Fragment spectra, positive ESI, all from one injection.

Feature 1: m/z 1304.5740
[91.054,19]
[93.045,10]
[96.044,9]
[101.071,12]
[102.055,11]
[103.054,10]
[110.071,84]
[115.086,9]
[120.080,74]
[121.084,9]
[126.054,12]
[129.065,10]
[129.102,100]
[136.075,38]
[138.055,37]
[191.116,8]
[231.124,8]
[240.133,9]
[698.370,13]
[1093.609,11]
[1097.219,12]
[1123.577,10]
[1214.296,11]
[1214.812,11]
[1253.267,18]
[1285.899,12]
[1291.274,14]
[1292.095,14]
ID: Low-mass fragments fit 138.055 C7H8NO2+, 136.075 C8H10NO+, 129.102 C6H13N2O+, 129.065 C5H9N2O2+, 126.054 C6H8NO2+, 120.080 C8H10N+, 115.086 C5H11N2O+, 110.071 C5H8N3+, 103.054 C8H7+, 102.055 C4H8NO2+, 101.071 C4H9N2O+, 96.044 C5H6NO+, 93.045 C5H5N2+, 91.054 C7H7+. Observed at 202 s.

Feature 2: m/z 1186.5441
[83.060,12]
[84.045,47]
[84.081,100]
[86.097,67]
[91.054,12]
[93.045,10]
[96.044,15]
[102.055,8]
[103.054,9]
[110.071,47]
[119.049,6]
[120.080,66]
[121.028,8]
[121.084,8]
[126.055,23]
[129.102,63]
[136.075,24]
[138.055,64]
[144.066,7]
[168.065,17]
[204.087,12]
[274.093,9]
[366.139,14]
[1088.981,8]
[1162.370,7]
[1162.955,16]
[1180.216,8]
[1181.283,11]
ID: Low-mass fragments fit 168.065 C8H10NO3+, 144.066 C6H10NO3+, 138.055 C7H8NO2+, 136.075 C8H10NO+, 129.102 C6H13N2O+, 126.055 C6H8NO2+, 120.080 C8H10N+, 110.071 C5H8N3+, 103.054 C8H7+, 102.055 C4H8NO2+, 96.044 C5H6NO+, 93.045 C5H5N2+, 91.054 C7H7+, 86.097 C5H12N+, 84.081 C5H10N+, 84.045 C4H6NO+, 83.060 C4H7N2+. Observed at 193 s.

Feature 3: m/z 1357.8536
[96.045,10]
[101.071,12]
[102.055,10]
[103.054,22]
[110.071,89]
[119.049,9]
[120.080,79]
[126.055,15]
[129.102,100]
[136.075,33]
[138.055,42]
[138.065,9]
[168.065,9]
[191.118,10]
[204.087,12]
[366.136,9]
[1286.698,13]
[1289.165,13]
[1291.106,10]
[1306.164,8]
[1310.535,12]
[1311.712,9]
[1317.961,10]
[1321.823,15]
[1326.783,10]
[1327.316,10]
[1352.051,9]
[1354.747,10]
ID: Low-mass fragments fit 168.065 C8H10NO3+, 138.055 C7H8NO2+, 136.075 C8H10NO+, 129.102 C6H13N2O+, 126.055 C6H8NO2+, 120.080 C8H10N+, 110.071 C5H8N3+, 103.054 C8H7+, 102.055 C4H8NO2+, 101.071 C4H9N2O+, 96.045 C5H6NO+. Observed at 192 s.

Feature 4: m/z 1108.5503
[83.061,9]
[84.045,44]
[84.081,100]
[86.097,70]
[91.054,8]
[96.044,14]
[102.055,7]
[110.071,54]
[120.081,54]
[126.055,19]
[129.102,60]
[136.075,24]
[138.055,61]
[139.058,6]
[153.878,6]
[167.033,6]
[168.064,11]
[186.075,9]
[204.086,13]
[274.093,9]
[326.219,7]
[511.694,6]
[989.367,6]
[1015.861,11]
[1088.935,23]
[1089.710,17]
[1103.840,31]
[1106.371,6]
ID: Low-mass fragments fit 138.055 C7H8NO2+, 136.075 C8H10NO+, 129.102 C6H13N2O+, 126.055 C6H8NO2+, 120.081 C8H10N+, 110.071 C5H8N3+, 102.055 C4H8NO2+, 96.044 C5H6NO+, 91.054 C7H7+, 86.097 C5H12N+, 84.081 C5H10N+, 84.045 C4H6NO+, 83.061 C4H7N2+. Observed at 200 s.

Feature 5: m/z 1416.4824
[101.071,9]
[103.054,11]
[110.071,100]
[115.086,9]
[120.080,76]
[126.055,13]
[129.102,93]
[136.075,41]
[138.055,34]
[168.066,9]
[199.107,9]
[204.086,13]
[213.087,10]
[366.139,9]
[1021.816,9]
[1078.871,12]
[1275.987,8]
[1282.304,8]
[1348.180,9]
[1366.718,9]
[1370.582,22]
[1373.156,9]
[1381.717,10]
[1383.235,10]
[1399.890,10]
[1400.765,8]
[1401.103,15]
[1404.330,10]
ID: Low-mass fragments fit 138.055 C7H8NO2+, 136.075 C8H10NO+, 129.102 C6H13N2O+, 126.055 C6H8NO2+, 120.080 C8H10N+, 115.086 C5H11N2O+, 110.071 C5H8N3+, 103.054 C8H7+, 101.071 C4H9N2O+. Observed at 191 s.

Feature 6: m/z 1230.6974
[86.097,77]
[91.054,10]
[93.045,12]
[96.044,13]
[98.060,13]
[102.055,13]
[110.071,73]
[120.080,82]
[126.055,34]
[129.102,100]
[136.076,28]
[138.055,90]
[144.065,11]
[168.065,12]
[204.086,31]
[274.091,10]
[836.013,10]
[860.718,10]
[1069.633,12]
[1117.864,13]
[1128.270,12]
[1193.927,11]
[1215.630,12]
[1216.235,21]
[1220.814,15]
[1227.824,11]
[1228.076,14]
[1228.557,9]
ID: Low-mass fragments fit 144.065 C6H10NO3+, 138.055 C7H8NO2+, 136.076 C8H10NO+, 129.102 C6H13N2O+, 126.055 C6H8NO2+, 120.080 C8H10N+, 110.071 C5H8N3+, 102.055 C4H8NO2+, 98.060 C5H8NO+, 96.044 C5H6NO+, 93.045 C5H5N2+, 91.054 C7H7+, 86.097 C5H12N+. Observed at 198 s.

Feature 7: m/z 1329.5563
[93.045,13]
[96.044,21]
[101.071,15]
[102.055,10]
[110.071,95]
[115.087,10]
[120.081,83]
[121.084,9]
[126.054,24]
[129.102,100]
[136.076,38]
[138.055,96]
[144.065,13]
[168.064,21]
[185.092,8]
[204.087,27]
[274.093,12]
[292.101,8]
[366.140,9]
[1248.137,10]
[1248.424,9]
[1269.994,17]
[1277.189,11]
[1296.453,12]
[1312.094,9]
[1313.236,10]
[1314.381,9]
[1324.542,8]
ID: Low-mass fragments fit 144.065 C6H10NO3+, 138.055 C7H8NO2+, 136.076 C8H10NO+, 129.102 C6H13N2O+, 126.054 C6H8NO2+, 120.081 C8H10N+, 115.087 C5H11N2O+, 110.071 C5H8N3+, 102.055 C4H8NO2+, 101.071 C4H9N2O+, 96.044 C5H6NO+, 93.045 C5H5N2+. Observed at 189 s.

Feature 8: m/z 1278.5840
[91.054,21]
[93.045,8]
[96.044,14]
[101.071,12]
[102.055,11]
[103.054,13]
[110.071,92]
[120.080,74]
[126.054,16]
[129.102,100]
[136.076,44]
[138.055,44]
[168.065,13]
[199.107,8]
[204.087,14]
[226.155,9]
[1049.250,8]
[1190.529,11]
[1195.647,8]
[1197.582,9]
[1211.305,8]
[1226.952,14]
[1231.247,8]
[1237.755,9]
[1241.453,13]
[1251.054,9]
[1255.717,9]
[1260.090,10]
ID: Low-mass fragments fit 168.065 C8H10NO3+, 138.055 C7H8NO2+, 136.076 C8H10NO+, 129.102 C6H13N2O+, 126.054 C6H8NO2+, 120.080 C8H10N+, 110.071 C5H8N3+, 103.054 C8H7+, 102.055 C4H8NO2+, 101.071 C4H9N2O+, 96.044 C5H6NO+, 93.045 C5H5N2+, 91.054 C7H7+. Observed at 194 s.

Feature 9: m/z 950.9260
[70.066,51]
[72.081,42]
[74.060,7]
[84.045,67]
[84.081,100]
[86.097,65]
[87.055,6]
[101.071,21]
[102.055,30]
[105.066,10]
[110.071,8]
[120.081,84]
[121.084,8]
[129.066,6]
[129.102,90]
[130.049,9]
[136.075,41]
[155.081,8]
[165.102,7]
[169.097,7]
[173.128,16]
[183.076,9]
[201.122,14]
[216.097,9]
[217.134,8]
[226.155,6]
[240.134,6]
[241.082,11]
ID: Low-mass fragments fit 173.128 C8H17N2O2+, 169.097 C8H13N2O2+, 165.102 C9H13N2O+, 155.081 C7H11N2O2+, 136.075 C8H10NO+, 130.049 C5H8NO3+, 129.102 C6H13N2O+, 129.066 C5H9N2O2+, 120.081 C8H10N+, 110.071 C5H8N3+, 105.066 C3H9N2O2+, 102.055 C4H8NO2+, 101.071 C4H9N2O+, 87.055 C3H7N2O+, 86.097 C5H12N+, 84.081 C5H10N+, 84.045 C4H6NO+, 74.060 C3H8NO+, 72.081 C4H10N+, 70.066 C4H8N+. Observed at 204 s.

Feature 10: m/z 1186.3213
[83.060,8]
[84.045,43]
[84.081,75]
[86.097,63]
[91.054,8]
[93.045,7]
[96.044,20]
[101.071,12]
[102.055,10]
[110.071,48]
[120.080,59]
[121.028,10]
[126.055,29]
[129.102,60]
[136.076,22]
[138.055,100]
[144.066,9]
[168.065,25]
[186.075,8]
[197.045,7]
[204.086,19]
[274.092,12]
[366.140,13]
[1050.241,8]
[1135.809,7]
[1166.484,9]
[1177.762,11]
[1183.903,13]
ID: Low-mass fragments fit 168.065 C8H10NO3+, 144.066 C6H10NO3+, 138.055 C7H8NO2+, 136.076 C8H10NO+, 129.102 C6H13N2O+, 126.055 C6H8NO2+, 120.080 C8H10N+, 110.071 C5H8N3+, 102.055 C4H8NO2+, 101.071 C4H9N2O+, 96.044 C5H6NO+, 93.045 C5H5N2+, 91.054 C7H7+, 86.097 C5H12N+, 84.081 C5H10N+, 84.045 C4H6NO+, 83.060 C4H7N2+. Observed at 189 s.

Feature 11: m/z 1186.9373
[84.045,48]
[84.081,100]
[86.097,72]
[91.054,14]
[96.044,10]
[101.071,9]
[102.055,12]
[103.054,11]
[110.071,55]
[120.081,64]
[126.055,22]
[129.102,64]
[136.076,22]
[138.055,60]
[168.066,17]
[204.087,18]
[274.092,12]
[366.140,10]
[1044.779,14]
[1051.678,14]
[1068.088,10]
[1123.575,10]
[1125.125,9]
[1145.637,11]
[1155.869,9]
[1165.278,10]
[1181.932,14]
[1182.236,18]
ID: Low-mass fragments fit 168.066 C8H10NO3+, 138.055 C7H8NO2+, 136.076 C8H10NO+, 129.102 C6H13N2O+, 126.055 C6H8NO2+, 120.081 C8H10N+, 110.071 C5H8N3+, 103.054 C8H7+, 102.055 C4H8NO2+, 101.071 C4H9N2O+, 96.044 C5H6NO+, 91.054 C7H7+, 86.097 C5H12N+, 84.081 C5H10N+, 84.045 C4H6NO+. Observed at 195 s.

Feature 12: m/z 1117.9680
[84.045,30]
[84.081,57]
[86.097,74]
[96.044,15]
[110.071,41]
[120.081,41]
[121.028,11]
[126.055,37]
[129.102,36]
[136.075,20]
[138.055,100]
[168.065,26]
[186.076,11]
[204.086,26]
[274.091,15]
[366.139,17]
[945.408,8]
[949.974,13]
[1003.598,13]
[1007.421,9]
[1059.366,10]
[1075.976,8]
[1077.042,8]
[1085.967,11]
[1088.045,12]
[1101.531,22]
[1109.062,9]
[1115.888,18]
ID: Low-mass fragments fit 168.065 C8H10NO3+, 138.055 C7H8NO2+, 136.075 C8H10NO+, 129.102 C6H13N2O+, 126.055 C6H8NO2+, 120.081 C8H10N+, 110.071 C5H8N3+, 96.044 C5H6NO+, 86.097 C5H12N+, 84.081 C5H10N+, 84.045 C4H6NO+. Observed at 196 s.

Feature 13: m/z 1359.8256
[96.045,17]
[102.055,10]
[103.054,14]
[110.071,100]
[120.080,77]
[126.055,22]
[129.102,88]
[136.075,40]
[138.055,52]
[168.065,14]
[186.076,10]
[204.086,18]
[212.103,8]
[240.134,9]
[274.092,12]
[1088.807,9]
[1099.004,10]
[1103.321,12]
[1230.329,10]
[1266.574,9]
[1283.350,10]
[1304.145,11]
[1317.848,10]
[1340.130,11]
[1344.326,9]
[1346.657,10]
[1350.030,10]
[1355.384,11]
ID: Low-mass fragments fit 168.065 C8H10NO3+, 138.055 C7H8NO2+, 136.075 C8H10NO+, 129.102 C6H13N2O+, 126.055 C6H8NO2+, 120.080 C8H10N+, 110.071 C5H8N3+, 103.054 C8H7+, 102.055 C4H8NO2+, 96.045 C5H6NO+. Observed at 191 s.

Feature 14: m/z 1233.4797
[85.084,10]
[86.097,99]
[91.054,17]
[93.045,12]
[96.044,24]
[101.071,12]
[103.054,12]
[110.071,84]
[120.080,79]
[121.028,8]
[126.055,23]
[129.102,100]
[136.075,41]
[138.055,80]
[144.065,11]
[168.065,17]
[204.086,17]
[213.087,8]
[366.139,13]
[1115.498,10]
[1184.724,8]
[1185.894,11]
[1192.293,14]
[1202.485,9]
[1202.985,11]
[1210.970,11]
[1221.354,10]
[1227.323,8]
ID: Low-mass fragments fit 144.065 C6H10NO3+, 138.055 C7H8NO2+, 136.075 C8H10NO+, 129.102 C6H13N2O+, 126.055 C6H8NO2+, 120.080 C8H10N+, 110.071 C5H8N3+, 103.054 C8H7+, 101.071 C4H9N2O+, 96.044 C5H6NO+, 93.045 C5H5N2+, 91.054 C7H7+, 86.097 C5H12N+. Observed at 192 s.

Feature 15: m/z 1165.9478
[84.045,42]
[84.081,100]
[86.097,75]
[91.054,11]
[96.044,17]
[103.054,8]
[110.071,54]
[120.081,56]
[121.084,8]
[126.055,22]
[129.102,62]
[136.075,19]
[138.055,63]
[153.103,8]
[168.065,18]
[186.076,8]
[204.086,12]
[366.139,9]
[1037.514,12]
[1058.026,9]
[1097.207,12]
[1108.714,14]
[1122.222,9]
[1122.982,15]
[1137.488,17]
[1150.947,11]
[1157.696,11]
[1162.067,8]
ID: Low-mass fragments fit 168.065 C8H10NO3+, 153.103 C8H13N2O+, 138.055 C7H8NO2+, 136.075 C8H10NO+, 129.102 C6H13N2O+, 126.055 C6H8NO2+, 120.081 C8H10N+, 110.071 C5H8N3+, 103.054 C8H7+, 96.044 C5H6NO+, 91.054 C7H7+, 86.097 C5H12N+, 84.081 C5H10N+, 84.045 C4H6NO+. Observed at 198 s.

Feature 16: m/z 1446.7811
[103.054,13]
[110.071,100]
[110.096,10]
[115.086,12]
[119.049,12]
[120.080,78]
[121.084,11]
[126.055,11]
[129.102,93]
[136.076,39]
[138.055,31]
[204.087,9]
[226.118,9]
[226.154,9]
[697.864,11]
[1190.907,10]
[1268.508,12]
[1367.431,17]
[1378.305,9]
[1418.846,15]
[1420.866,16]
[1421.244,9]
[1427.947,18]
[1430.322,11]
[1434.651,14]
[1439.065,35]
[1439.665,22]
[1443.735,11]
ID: Low-mass fragments fit 138.055 C7H8NO2+, 136.076 C8H10NO+, 129.102 C6H13N2O+, 126.055 C6H8NO2+, 120.080 C8H10N+, 115.086 C5H11N2O+, 110.096 C7H12N+, 110.071 C5H8N3+, 103.054 C8H7+. Observed at 192 s.

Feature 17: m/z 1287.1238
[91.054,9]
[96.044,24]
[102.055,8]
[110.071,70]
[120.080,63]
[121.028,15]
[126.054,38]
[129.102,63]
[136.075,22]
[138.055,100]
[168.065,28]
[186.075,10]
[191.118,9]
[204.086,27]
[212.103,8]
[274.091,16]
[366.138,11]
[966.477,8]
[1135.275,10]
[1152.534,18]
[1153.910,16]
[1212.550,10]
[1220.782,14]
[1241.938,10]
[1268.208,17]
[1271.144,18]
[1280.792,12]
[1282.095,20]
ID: Low-mass fragments fit 168.065 C8H10NO3+, 138.055 C7H8NO2+, 136.075 C8H10NO+, 129.102 C6H13N2O+, 126.054 C6H8NO2+, 120.080 C8H10N+, 110.071 C5H8N3+, 102.055 C4H8NO2+, 96.044 C5H6NO+, 91.054 C7H7+. Observed at 190 s.

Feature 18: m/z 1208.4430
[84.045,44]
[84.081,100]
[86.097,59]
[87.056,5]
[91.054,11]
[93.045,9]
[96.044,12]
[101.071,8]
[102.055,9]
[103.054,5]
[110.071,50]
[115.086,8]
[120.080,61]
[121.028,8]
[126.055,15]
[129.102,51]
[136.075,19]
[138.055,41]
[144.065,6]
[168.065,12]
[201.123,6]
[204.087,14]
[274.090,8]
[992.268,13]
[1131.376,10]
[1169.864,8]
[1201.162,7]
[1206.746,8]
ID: Low-mass fragments fit 168.065 C8H10NO3+, 144.065 C6H10NO3+, 138.055 C7H8NO2+, 136.075 C8H10NO+, 129.102 C6H13N2O+, 126.055 C6H8NO2+, 120.080 C8H10N+, 115.086 C5H11N2O+, 110.071 C5H8N3+, 103.054 C8H7+, 102.055 C4H8NO2+, 101.071 C4H9N2O+, 96.044 C5H6NO+, 93.045 C5H5N2+, 91.054 C7H7+, 87.056 C3H7N2O+, 86.097 C5H12N+, 84.081 C5H10N+, 84.045 C4H6NO+. Observed at 194 s.

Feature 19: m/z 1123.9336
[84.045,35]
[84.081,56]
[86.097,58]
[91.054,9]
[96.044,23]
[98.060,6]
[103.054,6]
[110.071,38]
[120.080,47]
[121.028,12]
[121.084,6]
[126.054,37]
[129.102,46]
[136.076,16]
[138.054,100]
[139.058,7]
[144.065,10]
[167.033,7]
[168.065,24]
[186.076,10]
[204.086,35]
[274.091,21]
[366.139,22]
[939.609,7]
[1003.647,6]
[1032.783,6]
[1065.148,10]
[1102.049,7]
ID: Low-mass fragments fit 144.065 C6H10NO3+, 138.054 C7H8NO2+, 136.076 C8H10NO+, 129.102 C6H13N2O+, 126.054 C6H8NO2+, 120.080 C8H10N+, 110.071 C5H8N3+, 103.054 C8H7+, 98.060 C5H8NO+, 96.044 C5H6NO+, 91.054 C7H7+, 86.097 C5H12N+, 84.081 C5H10N+, 84.045 C4H6NO+. Observed at 189 s.

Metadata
Sample: method: positive mode LC-MS, Q Exactive; material: cancer cell extract; run type: medium control
Data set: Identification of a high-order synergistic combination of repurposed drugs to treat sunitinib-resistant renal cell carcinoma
